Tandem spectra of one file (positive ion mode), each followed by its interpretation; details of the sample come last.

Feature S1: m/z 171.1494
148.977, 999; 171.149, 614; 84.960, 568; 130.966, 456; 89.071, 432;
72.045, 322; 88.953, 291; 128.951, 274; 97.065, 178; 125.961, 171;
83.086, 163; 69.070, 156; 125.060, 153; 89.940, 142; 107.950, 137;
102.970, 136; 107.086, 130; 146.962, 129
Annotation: Best ion formula, uncertain: C9H19N2O+. Much of the strong signal is not assigned to this ion. tR 1.1 min.

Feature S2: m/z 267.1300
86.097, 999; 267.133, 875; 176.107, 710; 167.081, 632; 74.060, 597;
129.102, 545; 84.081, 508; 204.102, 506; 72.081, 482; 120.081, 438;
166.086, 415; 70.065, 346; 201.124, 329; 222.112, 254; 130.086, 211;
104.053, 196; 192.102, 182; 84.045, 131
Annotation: Best ion formula, uncertain: C11H20N2NaO4+. This ion alone may not settle the call. tR 1.2 min.
Fragment ions: 70.065 C4H8N+ (C7H12NNaO4 lost); 72.081 C4H10N+ (C7H10NNaO4 lost); 74.060 C3H8NO+ (C8H12NNaO3 lost); 84.045 C4H6NO+ (C7H14NNaO3 lost); 84.081 C5H10N+ (C6H10NNaO4 lost); 86.097 C5H12N+ (C6H8NNaO4 lost); 120.081 C8H10N+ (C3H10NNaO4 lost); 129.102 C6H13N2O+ (C5H7NaO3 lost); 130.086 C6H12NO2+ (C5H8NNaO2 lost); 166.086 C9H12NO2+ (C2H8NNaO2 lost); 167.081 C8H11N2O2+ (C3H9NaO2 lost); 176.107 C11H14NO+ (H6NNaO3 lost); 192.102 C11H14NO2+ (H6NNaO2 lost); 201.124 C9H17N2O3+ (C2H3NaO lost); 267.133 precursor

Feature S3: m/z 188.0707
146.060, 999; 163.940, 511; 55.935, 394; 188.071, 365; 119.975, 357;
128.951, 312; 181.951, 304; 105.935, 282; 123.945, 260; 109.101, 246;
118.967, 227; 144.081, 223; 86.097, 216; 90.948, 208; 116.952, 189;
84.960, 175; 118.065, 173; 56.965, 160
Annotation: Ion formula C11H10NO2+; adduct and structure open. Much of the strong signal is not assigned to this ion. tR 1.1 min.

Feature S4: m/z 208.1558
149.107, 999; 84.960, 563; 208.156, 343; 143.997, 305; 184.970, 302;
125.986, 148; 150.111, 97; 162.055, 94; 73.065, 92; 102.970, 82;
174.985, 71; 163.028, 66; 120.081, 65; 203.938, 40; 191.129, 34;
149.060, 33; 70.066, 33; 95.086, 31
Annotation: Best ion formula, uncertain: C10H18N5+. This spectrum alone may not be enough to confirm it. tR 1.2 min.

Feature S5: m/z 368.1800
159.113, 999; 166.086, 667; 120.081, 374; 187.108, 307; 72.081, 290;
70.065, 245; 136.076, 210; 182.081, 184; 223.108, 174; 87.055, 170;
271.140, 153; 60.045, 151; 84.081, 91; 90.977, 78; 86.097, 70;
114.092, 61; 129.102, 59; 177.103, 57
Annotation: [M+H]+ of C17H25N3O6; a weak lead is Ser-Val-Tyr, CC(C)C(NC(=O)C(N)CO)C(=O)NC(Cc1ccc(O)cc1)C(=O)O or something close to it. tR 1.1 min.
Fragment ions: 60.045 C2H6NO+; 70.065 C4H8N+; 72.081 C4H10N+; 84.081 C5H10N+; 86.097 C5H12N+; 87.055 C3H7N2O+; 114.092 C6H12NO+; 120.081 C8H10N+; 129.102 C6H13N2O+; 136.076 C8H10NO+; 159.113 C7H15N2O2+; 166.086 C9H12NO2+; 177.103 C10H13N2O+ (C7H13NO5 lost); 182.081 C9H12NO3+ (C8H14N2O3 lost); 187.108 C8H15N2O3+ (C9H11NO3 lost); 223.108 C11H15N2O3+ (C6H11NO3 lost); 271.140 C13H21NO5+•
Candidates for C17H25N3O6 [M+H]+, with the chance of each: Ser-Val-Tyr, CC(C)C(NC(=O)C(N)CO)C(=O)NC(Cc1ccc(O)cc1)C(=O)O, p=28%; Val-Ser-Tyr, CC(C)C(N)C(=O)NC(CO)C(=O)NC(Cc1ccc(O)cc1)C(=O)O, p=5%; not listed, p=67%

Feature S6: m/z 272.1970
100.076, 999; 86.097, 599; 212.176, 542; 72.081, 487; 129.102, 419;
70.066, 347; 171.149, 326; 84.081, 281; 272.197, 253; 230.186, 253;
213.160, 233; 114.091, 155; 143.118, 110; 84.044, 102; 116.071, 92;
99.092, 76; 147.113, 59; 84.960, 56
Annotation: Tentatively N-[4-[3-acetamidopropyl(acetyl)amino]butyl]acetamide, CC(=O)NCCCCN(CCCNC(C)=O)C(C)=O (C13H25N3O3, [M+H]+). Class: Carboxylic acids and derivatives. tR 1.1 min.
Fragment ions: 70.066 C4H8N+; 72.081 C4H10N+; 84.044 C4H6NO+ (C9H20N2O2 lost); 84.081 C5H10N+ (C8H16N2O3 lost); 86.097 C5H12N+ (C8H14N2O3 lost); 99.092 C5H11N2+ (C8H15NO3 lost); 100.076 C5H10NO+ (C8H16N2O2 lost); 114.091 C6H12NO+ (C7H14N2O2 lost); 116.071 C5H10NO2+ (C8H16N2O lost); 129.102 C6H13N2O+ (C7H13NO2 lost); 143.118 C7H15N2O+ (C6H11NO2 lost); 147.113 C6H15N2O2+ (C7H11NO lost); 171.149 C9H19N2O+ (C4H7NO2 lost); 212.176 C11H22N3O+ (C2H4O2 lost); 213.160 C11H21N2O2+ (C2H5NO lost); 230.186 C11H24N3O2+ (C2H2O lost); 272.197 precursor
Candidates for C13H25N3O3 [M+H]+, with the chance of each: N-[4-[3-acetamidopropyl(acetyl)amino]butyl]acetamide, CC(=O)NCCCCN(CCCNC(C)=O)C(C)=O, p=54%; not listed, p=46%

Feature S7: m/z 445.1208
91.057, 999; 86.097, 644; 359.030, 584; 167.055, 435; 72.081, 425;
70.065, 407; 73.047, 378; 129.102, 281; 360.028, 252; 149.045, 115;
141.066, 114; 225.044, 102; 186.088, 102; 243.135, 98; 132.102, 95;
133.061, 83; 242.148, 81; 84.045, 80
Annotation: Reads as metal adduct ion. tR 1.2 min.

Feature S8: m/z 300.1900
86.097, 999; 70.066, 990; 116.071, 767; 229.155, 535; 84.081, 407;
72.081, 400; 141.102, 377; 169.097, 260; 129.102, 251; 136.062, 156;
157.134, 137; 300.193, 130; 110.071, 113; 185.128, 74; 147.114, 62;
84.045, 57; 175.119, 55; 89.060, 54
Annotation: [M+H]+ of C14H25N3O4; a weak lead is Ala-Pro-Ile, CCC(C)C(NC(=O)C1CCCN1C(=O)C(C)N)C(=O)O or something close to it. Class: Carboxylic acids and derivatives. tR 1.2 min.
Fragment ions: 70.066 C4H8N+; 72.081 C4H10N+; 84.045 C4H6NO+; 84.081 C5H10N+; 86.097 C5H12N+; 110.071 C5H8N3+ (C9H18O4 lost); 116.071 C5H10NO2+ (C9H16N2O2 lost); 129.102 C6H13N2O+ (C8H13NO3 lost); 136.062 C7H8N2O+•; 141.102 C7H13N2O+ (C7H13NO3 lost); 147.114 C6H15N2O2+ (C8H11NO2 lost); 157.134 C8H17N2O+ (C6H9NO3 lost); 169.097 C8H13N2O2+ (C6H13NO2 lost); 185.128 C9H17N2O2+ (C5H9NO2 lost); 229.155 C11H21N2O3+ (C3H5NO lost); 300.193 precursor
Candidates for C14H25N3O4 [M+H]+, with the chance of each: Ala-Pro-Ile, CCC(C)C(NC(=O)C1CCCN1C(=O)C(C)N)C(=O)O, p=10%; Ala-Pro-Leu, CC(C)CC(NC(=O)C1CCCN1C(=O)C(C)N)C(=O)O, p=5%; not listed, p=85%

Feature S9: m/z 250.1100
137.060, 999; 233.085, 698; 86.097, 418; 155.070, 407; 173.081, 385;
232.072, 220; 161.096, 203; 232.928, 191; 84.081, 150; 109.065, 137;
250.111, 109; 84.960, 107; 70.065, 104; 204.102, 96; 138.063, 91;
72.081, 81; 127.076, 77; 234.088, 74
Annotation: Best ion formula, uncertain: C10H20NO4S+. tR 1.2 min.
Fragment ions: 109.065 C7H9O+ (C3H11NO3S lost); 127.076 C7H11O2+ (C3H9NO2S lost); 137.060 C8H9O2+ (C2H11NO2S lost); 155.070 C8H11O3+ (C2H9NOS lost); 173.081 C8H13O4+ (C2H7NS lost); 233.085 C10H17O4S+ (NH3 lost); 250.111 precursor

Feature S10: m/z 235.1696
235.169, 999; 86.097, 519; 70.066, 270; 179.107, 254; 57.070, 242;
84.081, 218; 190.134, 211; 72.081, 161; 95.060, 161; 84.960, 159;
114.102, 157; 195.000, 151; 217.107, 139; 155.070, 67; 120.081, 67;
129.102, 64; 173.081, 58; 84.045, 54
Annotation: Losses from the precursor: C4H8 to 179.107. By mass alone: 86.097 C5H12N+, 84.081 C5H10N+, 72.081 C4H10N+, 70.066 C4H8N+, 57.070 C4H9+. tR 1.2 min.

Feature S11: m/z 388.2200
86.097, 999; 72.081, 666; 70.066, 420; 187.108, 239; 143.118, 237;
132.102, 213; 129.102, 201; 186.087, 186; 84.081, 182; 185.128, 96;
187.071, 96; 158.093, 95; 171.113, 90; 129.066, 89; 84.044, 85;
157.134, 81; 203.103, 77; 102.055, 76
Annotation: Best ion formula, uncertain: C16H30N5O6+. This spectrum alone may not be enough to confirm it. tR 1.2 min.
Fragment ions: 70.066 C4H8N+; 72.081 C4H10N+; 84.044 C4H6NO+; 84.081 C5H10N+; 86.097 C5H12N+; 102.055 C4H8NO2+; 129.066 C5H9N2O2+; 129.102 C6H13N2O+; 132.102 C6H14NO2+; 143.118 C7H15N2O+; 157.134 C8H17N2O+; 158.093 C6H12N3O2+; 171.113 C8H15N2O2+; 185.128 C9H17N2O2+; 186.087 C7H12N3O3+; 187.071 C7H11N2O4+; 187.108 C8H15N2O3+; 203.103 C8H15N2O4+ (C8H15N3O2 lost)
Candidates for C16H29N5O6 [M+H]+, with the chance of each: Gln-Gln-Leu, CC(C)CC(NC(=O)C(CCC(N)=O)NC(=O)C(N)CCC(N)=O)C(=O)O, p=19%; Gln-Gln-Ile, CCC(C)C(NC(=O)C(CCC(N)=O)NC(=O)C(N)CCC(N)=O)C(=O)O, p=4%; not listed, p=77%

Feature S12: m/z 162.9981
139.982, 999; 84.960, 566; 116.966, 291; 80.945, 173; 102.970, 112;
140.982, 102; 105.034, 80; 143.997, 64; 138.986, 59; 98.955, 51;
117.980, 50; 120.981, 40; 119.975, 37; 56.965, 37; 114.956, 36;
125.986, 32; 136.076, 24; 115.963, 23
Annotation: Reads as inorganic or metal-containing ion. A better scan would help confirm this. tR 1.1 min.

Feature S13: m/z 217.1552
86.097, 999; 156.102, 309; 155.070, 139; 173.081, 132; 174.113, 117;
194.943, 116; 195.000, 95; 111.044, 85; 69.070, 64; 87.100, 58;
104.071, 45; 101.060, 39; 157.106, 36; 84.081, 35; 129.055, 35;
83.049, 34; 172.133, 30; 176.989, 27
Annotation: Likely formula C10H20N2O3 ([M+H]+, ion C10H21N2O3+). Class: Carboxylic acids and derivatives. tR 1.2 min.
Fragment ions: 69.070 C5H9+ (C5H12N2O3 lost); 86.097 C5H12N+ (C5H9NO3 lost); 104.071 C4H10NO2+ (C6H11NO lost); 111.044 C6H7O2+ (C4H14N2O lost); 156.102 C8H14NO2+ (C2H7NO lost); 174.113 C8H16NO3+ (C2H5N lost)

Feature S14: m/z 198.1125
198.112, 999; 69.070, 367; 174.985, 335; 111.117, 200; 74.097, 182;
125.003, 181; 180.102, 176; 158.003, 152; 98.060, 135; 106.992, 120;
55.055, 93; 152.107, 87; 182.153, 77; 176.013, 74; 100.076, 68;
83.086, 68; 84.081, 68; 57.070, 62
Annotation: Best ion formula, uncertain: C10H16NO3+. tR 1.2 min.
Fragment ions: 55.055 C4H7+ (C6H9NO3 lost); 57.070 C4H9+ (C6H7NO3 lost); 69.070 C5H9+ (C5H7NO3 lost); 74.097 C4H12N+ (C6H4O3 lost); 83.086 C6H11+ (C4H5NO3 lost); 84.081 C5H10N+ (C5H6O3 lost); 98.060 C5H8NO+ (C5H8O2 lost); 100.076 C5H10NO+ (C5H6O2 lost); 111.117 C8H15+ (C2HNO3 lost); 152.107 C9H14NO+ (CH2O2 lost); 180.102 C10H14NO2+ (H2O lost); 198.112 precursor

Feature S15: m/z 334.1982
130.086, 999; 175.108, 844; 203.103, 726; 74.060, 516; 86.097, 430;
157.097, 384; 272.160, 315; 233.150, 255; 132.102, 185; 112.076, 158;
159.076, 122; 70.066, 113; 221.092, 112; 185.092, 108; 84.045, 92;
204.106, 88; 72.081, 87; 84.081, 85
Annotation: Likely formula C14H27N3O6 ([M+H]+, ion C14H28N3O6+). A better scan would help confirm this. tR 1.1 min.
Fragment ions: 70.066 C4H8N+; 72.081 C4H10N+; 74.060 C3H8NO+; 84.045 C4H6NO+; 84.081 C5H10N+; 86.097 C5H12N+; 112.076 C6H10NO+; 130.086 C6H12NO2+; 132.102 C6H14NO2+; 157.097 C7H13N2O2+ (C7H15NO4 lost); 159.076 C6H11N2O3+ (C8H17NO3 lost); 175.108 C7H15N2O3+ (C7H13NO3 lost); 185.092 C8H13N2O3+ (C6H15NO3 lost); 203.103 C8H15N2O4+ (C6H13NO2 lost); 221.092 C11H13N2O3+ (C3H15NO3 lost); 233.150 C10H21N2O4+ (C4H7NO2 lost); 272.160 C12H22N3O4+ (C2H6O2 lost)
Candidates for C14H27N3O6 [M+H]+, with the chance of each: Thr-Thr-Leu, CC(C)CC(NC(=O)C(NC(=O)C(N)C(C)O)C(C)O)C(=O)O, p=15%; Thr-Thr-Ile, CCC(C)C(NC(=O)C(NC(=O)C(N)C(C)O)C(C)O)C(=O)O, p=5%; not listed, p=80%

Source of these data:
Species: Rattus norvegicus
Mass spectrometer: Q Exactive
Preparation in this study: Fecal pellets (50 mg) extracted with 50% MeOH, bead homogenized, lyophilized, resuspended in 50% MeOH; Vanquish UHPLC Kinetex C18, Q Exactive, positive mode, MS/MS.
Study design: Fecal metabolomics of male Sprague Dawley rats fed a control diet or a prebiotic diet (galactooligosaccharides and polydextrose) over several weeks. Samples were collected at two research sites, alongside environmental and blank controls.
Material: feces
Project: ONR RatStudy
